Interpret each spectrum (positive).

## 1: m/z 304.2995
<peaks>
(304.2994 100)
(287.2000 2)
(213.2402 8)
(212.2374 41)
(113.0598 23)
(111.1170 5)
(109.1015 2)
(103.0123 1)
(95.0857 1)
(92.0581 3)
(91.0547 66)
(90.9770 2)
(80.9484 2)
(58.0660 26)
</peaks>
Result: [M]+ of C21H38N; a weak lead is Benzododecinium, CCCCCCCCCCCC[N+](C)(C)Cc1ccccc1 or something close to it. Likely class: Benzene and substituted derivatives. (p = 0.64). It comes off at 1490 s.
Peak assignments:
58.0660: C3H8N+
91.0547: C7H7+
111.1170: C8H15+
212.2374: C14H30N+ loss of C7H8
304.2994: precursor
Structure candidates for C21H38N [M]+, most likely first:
Benzododecinium, CCCCCCCCCCCC[N+](C)(C)Cc1ccccc1 0.64
not listed 0.36

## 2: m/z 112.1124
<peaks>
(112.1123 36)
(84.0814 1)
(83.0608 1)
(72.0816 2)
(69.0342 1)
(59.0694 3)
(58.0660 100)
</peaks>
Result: Tentative composition C7H14N+. This spectrum alone may not be enough to confirm it. (p = 0.68). It comes off at 1505 s.
Peak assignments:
58.0660: C3H8N+ loss of C4H6
112.1123: precursor
Structure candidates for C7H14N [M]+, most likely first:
1,1-dimethyl-3,6-dihydro-2H-pyridin-1-ium, C[N+]1(C)CC=CCC1 0.26
not listed 0.74

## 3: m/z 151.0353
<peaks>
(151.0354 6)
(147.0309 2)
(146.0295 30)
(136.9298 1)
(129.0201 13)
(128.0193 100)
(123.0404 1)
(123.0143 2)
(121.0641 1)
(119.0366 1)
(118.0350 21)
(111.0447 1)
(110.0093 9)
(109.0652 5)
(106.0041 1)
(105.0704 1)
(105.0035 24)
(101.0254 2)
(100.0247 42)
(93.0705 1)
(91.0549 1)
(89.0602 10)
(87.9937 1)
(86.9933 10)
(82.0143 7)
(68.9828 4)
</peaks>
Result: Reads as magnesium adduct ion (MgC5H7N2O2+). (p = 0.79). It comes off at 1504 s.

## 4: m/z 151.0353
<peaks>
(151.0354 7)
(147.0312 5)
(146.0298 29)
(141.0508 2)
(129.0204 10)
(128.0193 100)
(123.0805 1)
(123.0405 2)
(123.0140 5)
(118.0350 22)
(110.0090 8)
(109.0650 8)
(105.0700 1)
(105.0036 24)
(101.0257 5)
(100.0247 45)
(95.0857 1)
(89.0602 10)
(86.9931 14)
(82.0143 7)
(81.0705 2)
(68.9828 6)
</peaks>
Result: Reads as magnesium adduct ion (MgC5H7N2O2+). (p = 0.79). It comes off at 1494 s.

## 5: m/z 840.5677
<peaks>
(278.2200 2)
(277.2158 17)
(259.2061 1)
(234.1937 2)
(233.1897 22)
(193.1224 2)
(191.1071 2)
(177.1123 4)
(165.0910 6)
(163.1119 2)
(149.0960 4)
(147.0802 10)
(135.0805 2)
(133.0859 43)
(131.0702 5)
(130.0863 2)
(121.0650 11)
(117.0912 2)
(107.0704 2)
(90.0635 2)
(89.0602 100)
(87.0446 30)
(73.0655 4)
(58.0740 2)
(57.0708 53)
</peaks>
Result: [M+NH4]+ of C42H78O15; a weak lead is Triton X-100.14, CC(C)(C)CC(C)(C)c1ccc(OCCOCCOCCOCCOCCOCCOCCOCCOCCOCCOCCOCCOCCOCCO)cc1 or something close to it. Likely class: Benzene and substituted derivatives. (p = 0.53). It comes off at 1513 s.
Peak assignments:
57.0708: C4H9+
87.0446: C4H7O2+
89.0602: C4H9O2+
121.0650: C8H9O+
131.0702: C6H11O3+
133.0859: C6H13O3+
147.0802: C10H11O+
165.0910: C10H13O2+
233.1897: C16H25O+
277.2158: C18H29O2+
Structure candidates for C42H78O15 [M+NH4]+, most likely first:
Triton X-100.14, CC(C)(C)CC(C)(C)c1ccc(OCCOCCOCCOCCOCCOCCOCCOCCOCCOCCOCCOCCOCCOCCO)cc1 0.46
CCCCCCCCc1ccc(OCCOCCOCCOCCOCCOCCOCCOCCOCCOCCOCCOCCOCCOCCO)cc1 0.03
not listed 0.51

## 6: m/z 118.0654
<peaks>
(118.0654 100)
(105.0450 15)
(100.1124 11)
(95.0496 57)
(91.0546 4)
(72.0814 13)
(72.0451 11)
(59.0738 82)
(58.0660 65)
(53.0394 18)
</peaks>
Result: Tentative composition C8H8N+. This spectrum alone may not be enough to confirm it. It comes off at 1508 s.

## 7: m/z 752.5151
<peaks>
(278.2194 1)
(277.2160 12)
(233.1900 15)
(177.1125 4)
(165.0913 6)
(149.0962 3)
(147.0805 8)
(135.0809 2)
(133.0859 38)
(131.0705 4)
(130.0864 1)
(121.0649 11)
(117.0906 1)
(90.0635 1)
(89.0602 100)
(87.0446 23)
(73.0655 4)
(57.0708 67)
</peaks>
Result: Likely CC(C)(C)CC(C)(C)c1ccc(OCCOCCOCCOCCOCCOCCOCCOCCOCCOCCOCCOCCO)cc1 (C38H70O13, [M+NH4]+). Likely class: Benzene and substituted derivatives. (p = 0.75). It comes off at 1515 s.
Peak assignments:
57.0708: C4H9+ from *C(C)(C)C
87.0446: C4H7O2+
89.0602: C4H9O2+ from *CCOCCO
121.0649: C8H9O+
133.0859: C6H13O3+ from *CCOCCOCCO
147.0805: C10H11O+
165.0913: C10H13O2+
233.1900: C16H25O+ from *CCOc1ccc(C(C)(C)CC(C)(C)C)cc1
277.2160: C18H29O2+ from *CCOCCOc1ccc(C(C)(C)CC(C)(C)C)cc1
Structure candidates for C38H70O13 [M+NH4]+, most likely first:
CC(C)(C)CC(C)(C)c1ccc(OCCOCCOCCOCCOCCOCCOCCOCCOCCOCCOCCOCCO)cc1 0.75
CCCCCCCCc1ccc(OCCOCCOCCOCCOCCOCCOCCOCCOCCOCCOCCOCCO)cc1 0.04
not listed 0.21

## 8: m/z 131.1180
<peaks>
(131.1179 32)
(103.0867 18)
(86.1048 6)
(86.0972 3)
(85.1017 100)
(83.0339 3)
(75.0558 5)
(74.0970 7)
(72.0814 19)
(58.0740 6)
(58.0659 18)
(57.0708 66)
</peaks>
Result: Ion C6H15N2O+, likely [M+H]+ of C6H14N2O; structure open. (p = 0.93). It comes off at 1489 s.
Peak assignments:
57.0708: C4H9+ loss of C2H6N2O
58.0659: C3H8N+ loss of C3H7NO
72.0814: C4H10N+ loss of C2H5NO
74.0970: C4H12N+ loss of C2H3NO
75.0558: C2H7N2O+ loss of C4H8
103.0867: C4H11N2O+ loss of C2H4
131.1179: precursor
Structure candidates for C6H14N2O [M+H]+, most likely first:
N-butyl-N-ethylnitrous amide, CCCCN(CC)N=O 0.31
not listed 0.69

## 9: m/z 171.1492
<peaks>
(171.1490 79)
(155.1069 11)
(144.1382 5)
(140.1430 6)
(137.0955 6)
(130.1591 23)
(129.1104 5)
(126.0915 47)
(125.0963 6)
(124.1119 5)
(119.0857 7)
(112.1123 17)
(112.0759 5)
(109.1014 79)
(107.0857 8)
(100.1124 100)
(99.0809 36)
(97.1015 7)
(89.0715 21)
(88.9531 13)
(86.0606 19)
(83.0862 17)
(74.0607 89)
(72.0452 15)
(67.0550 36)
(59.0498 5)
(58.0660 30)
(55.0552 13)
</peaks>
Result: Ion C9H19N2O+, likely [M+H]+ of C9H18N2O; structure open. (p = 0.87). It comes off at 1502 s.
Peak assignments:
55.0552: C4H7+
58.0660: C3H8N+
59.0498: C3H7O+
67.0550: C5H7+
72.0452: C3H6NO+ loss of C6H13N
74.0607: C3H8NO+ loss of C6H11N
83.0862: C6H11+ loss of C3H8N2O
86.0606: C4H8NO+ loss of C5H11N
89.0715: C3H9N2O+ loss of C6H10
97.1015: C7H13+ loss of C2H6N2O
99.0809: C6H11O+ loss of C3H8N2
100.1124: C6H14N+ loss of C3H5NO
107.0857: C8H11+ loss of CH8N2O
109.1014: C8H13+ loss of CH6N2O
112.0759: C6H10NO+ loss of C3H9N
112.1123: C7H14N+ loss of C2H5NO
124.1119: C8H14N+ loss of CH5NO
125.0963: C8H13O+ loss of CH6N2
126.0915: C7H12NO+ loss of C2H7N
144.1382: C8H18NO+ loss of HCN
171.1490: precursor

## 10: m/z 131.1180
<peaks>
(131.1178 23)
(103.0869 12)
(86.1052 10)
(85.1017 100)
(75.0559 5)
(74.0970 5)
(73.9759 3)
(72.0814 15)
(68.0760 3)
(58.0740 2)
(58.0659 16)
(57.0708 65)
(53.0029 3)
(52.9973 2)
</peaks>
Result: Ion C6H15N2O+, likely [M+H]+ of C6H14N2O; structure open. It comes off at 1499 s.

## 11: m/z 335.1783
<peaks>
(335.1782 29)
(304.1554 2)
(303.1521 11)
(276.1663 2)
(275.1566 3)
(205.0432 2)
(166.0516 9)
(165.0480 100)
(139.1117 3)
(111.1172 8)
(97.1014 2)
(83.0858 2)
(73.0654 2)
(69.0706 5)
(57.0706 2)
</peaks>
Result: Ion C18H27N2O2S+, likely [M+H]+ of C18H26N2O2S; structure open. (p = 0.86). It comes off at 1493 s.
Peak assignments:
69.0706: C5H9+
111.1172: C8H15+
165.0480: C8H9N2S+
303.1521: C17H23N2OS+ loss of CH4O
335.1782: precursor

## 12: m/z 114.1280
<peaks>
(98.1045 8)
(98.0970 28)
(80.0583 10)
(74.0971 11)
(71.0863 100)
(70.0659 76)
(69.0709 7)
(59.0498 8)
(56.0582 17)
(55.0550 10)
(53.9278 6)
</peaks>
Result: Tentative composition C7H16N+. (p = 0.67). It comes off at 1487 s.
Peak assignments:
55.0550: C4H7+ loss of C3H9N
69.0709: C5H9+ loss of C2H7N
70.0659: C4H8N+ loss of C3H8
71.0863: C5H11+ loss of C2H5N
74.0971: C4H12N+ loss of C3H4
98.0970: C6H12N+ loss of CH4

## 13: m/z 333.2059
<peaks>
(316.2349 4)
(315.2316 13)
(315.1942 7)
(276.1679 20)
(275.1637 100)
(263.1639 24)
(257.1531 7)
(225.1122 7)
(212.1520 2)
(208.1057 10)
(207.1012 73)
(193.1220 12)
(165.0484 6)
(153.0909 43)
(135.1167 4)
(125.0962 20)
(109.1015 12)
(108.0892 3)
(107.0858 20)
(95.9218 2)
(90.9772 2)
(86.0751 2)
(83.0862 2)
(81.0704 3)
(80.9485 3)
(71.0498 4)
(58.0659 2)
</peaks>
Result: [M+H]+ of C20H28O4; a weak lead is Cannabichromanon, CCCCCc1cc(O)c2c(c1)OC(C)(C)C(CCC(C)=O)C2=O or something close to it. Likely class: Benzopyrans. (p = 0.52). It comes off at 1495 s.
Peak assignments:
71.0498: C4H7O+
107.0858: C8H11+
109.1015: C8H13+
125.0962: C8H13O+
153.0909: C9H13O2+
193.1220: C12H17O2+
207.1012: C12H15O3+
225.1122: C12H17O4+
257.1531: C17H21O2+ loss of C3H8O2
263.1639: C16H23O3+ loss of C4H6O
275.1637: C17H23O3+ loss of C3H6O
Structure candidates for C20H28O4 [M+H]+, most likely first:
Cannabichromanon, CCCCCc1cc(O)c2c(c1)OC(C)(C)C(CCC(C)=O)C2=O 0.47
not listed 0.53

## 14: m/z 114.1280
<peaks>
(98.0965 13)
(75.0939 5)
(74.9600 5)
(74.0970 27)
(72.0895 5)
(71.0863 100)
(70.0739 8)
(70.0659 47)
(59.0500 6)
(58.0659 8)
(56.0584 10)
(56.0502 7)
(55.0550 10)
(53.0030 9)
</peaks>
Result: Tentative composition C7H16N+. (p = 0.67). It comes off at 1506 s.
Peak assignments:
55.0550: C4H7+ loss of C3H9N
56.0502: C3H6N+ loss of C4H10
58.0659: C3H8N+ loss of C4H8
70.0659: C4H8N+ loss of C3H8
71.0863: C5H11+ loss of C2H5N
74.0970: C4H12N+ loss of C3H4
98.0965: C6H12N+ loss of CH4

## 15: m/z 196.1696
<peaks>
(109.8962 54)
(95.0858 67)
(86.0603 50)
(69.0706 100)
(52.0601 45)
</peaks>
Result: Ion C12H22NO+, likely [M+H]+ of C12H21NO; structure open. (p = 0.80). It comes off at 1500 s.
Peak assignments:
69.0706: C5H9+
86.0603: C4H8NO+
95.0858: C7H11+
Structure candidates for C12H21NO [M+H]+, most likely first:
CC12CCC(CC1=NCCO)C2(C)C 0.15
1-(2,2-dimethylhex-5-enyl)pyrrolidin-3-one, C=CCCC(C)(C)CN1CCC(=O)C1 0.06
not listed 0.79

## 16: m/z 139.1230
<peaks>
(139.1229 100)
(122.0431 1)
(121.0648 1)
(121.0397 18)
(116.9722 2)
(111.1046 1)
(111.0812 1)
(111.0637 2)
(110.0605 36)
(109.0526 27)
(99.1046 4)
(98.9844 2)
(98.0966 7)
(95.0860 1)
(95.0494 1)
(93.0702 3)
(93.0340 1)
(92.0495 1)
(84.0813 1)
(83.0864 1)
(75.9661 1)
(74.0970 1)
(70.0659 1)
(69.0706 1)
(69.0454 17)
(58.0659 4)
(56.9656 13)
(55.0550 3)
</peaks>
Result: Tentative composition C8H15N2+. This spectrum alone may not be enough to confirm it. It comes off at 1495 s.

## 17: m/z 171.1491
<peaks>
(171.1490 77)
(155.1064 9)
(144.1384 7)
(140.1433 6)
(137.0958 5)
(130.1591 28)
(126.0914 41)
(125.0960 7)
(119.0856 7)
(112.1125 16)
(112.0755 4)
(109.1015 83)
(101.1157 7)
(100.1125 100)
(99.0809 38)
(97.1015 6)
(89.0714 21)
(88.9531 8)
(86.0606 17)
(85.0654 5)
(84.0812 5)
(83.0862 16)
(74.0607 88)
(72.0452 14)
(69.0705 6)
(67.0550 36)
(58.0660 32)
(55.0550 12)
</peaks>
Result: Ion C9H19N2O+, likely [M+H]+ of C9H18N2O; structure open. (p = 0.87). It comes off at 1492 s.
Peak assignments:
55.0550: C4H7+
58.0660: C3H8N+
67.0550: C5H7+
69.0705: C5H9+
72.0452: C3H6NO+ loss of C6H13N
74.0607: C3H8NO+ loss of C6H11N
83.0862: C6H11+ loss of C3H8N2O
84.0812: C5H10N+ loss of C4H9NO
85.0654: C5H9O+ loss of C4H10N2
86.0606: C4H8NO+ loss of C5H11N
89.0714: C3H9N2O+ loss of C6H10
97.1015: C7H13+ loss of C2H6N2O
99.0809: C6H11O+ loss of C3H8N2
100.1125: C6H14N+ loss of C3H5NO
109.1015: C8H13+ loss of CH6N2O
112.0755: C6H10NO+ loss of C3H9N
112.1125: C7H14N+ loss of C2H5NO
125.0960: C8H13O+ loss of CH6N2
126.0914: C7H12NO+ loss of C2H7N
144.1384: C8H18NO+ loss of HCN
171.1490: precursor

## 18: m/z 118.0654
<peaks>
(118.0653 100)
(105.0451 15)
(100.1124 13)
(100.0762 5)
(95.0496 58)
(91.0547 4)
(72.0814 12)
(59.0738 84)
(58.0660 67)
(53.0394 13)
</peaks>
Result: Composition C8H8N+; not identified further. It comes off at 1489 s.

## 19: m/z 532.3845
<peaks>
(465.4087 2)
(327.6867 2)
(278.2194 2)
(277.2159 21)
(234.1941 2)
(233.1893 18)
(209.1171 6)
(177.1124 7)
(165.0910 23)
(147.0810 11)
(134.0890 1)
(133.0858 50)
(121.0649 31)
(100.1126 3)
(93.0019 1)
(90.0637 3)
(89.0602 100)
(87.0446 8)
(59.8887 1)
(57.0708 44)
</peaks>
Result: Likely CC(C)(C)CC(C)(C)c1ccc(OCCOCCOCCOCCOCCOCCOCCO)cc1 (C28H50O8, [M+NH4]+). Likely class: Benzene and substituted derivatives. (p = 0.78). It comes off at 1504 s.
Peak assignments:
57.0708: C4H9+ from *C(C)(C)C
87.0446: C4H7O2+
121.0649: C8H9O+
147.0810: C10H11O+
165.0910: C10H13O2+
209.1171: C12H17O3+
233.1893: C16H25O+ from *CCOc1ccc(C(C)(C)CC(C)(C)C)cc1
277.2159: C18H29O2+ from *CCOCCOc1ccc(C(C)(C)CC(C)(C)C)cc1
Structure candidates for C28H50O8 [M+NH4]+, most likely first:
CC(C)(C)CC(C)(C)c1ccc(OCCOCCOCCOCCOCCOCCOCCO)cc1 0.78
not listed 0.22

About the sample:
Source given for the study: Water
Preparation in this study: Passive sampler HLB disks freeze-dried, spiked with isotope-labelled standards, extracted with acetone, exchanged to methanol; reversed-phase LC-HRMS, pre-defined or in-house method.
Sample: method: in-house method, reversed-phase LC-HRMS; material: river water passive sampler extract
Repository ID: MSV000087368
